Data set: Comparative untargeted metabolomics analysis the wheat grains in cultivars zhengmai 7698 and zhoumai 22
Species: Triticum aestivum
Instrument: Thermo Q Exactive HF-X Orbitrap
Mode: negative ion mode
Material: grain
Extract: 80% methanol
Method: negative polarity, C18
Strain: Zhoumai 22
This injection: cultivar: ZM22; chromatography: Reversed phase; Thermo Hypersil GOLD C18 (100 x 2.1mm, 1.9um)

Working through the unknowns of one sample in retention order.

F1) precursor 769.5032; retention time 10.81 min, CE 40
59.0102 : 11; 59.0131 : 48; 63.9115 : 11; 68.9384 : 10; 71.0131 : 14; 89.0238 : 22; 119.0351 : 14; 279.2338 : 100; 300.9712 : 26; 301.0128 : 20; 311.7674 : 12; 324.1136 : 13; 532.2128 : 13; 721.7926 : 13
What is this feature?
Tentative composition C42H74O10P-. The spectrum may be mixed.

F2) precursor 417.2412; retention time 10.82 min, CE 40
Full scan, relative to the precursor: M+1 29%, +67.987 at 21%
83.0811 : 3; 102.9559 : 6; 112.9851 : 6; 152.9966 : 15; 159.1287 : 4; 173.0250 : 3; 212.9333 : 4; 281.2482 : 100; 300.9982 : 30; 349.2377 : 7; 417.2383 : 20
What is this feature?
Tentative composition C21H38O6P-. A better scan would help confirm this.

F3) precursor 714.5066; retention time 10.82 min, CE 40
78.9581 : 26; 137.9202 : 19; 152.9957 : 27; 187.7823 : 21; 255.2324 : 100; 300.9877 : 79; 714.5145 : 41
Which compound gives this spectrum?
Tentative composition C39H73NO8P-. The spectrum may be mixed.

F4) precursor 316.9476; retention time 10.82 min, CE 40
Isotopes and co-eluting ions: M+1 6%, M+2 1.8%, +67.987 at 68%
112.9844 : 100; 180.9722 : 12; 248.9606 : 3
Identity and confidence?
Likely salt cluster ion: C5HO6F6Na2-. Estimated probability 0.95.

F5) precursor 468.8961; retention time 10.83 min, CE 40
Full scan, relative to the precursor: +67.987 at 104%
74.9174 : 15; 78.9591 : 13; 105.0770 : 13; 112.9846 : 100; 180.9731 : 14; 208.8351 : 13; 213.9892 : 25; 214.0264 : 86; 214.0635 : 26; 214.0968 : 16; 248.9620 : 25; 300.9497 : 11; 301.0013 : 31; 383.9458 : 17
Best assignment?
Likely inorganic or metal-containing ion. A better scan would help confirm this. Estimated probability 0.78.

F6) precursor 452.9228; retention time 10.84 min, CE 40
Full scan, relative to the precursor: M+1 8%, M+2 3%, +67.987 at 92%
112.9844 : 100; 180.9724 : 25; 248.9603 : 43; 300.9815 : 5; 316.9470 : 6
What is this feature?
Likely inorganic or metal-containing ion. Estimated probability 0.80.

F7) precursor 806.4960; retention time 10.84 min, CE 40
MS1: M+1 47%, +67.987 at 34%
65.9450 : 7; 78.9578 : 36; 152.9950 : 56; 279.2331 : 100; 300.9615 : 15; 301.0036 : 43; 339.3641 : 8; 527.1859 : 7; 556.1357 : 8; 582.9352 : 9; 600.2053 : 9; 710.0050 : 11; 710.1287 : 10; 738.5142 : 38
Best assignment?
Composition C42H74NNaO10P-; not identified further. This ion alone may not settle the call.

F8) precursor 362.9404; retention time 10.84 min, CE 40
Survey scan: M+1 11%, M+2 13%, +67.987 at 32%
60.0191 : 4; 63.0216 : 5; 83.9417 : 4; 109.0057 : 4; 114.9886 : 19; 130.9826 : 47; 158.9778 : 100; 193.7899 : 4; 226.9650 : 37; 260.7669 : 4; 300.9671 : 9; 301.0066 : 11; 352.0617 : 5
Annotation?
Likely inorganic or metal-containing ion. Estimated probability 0.80.
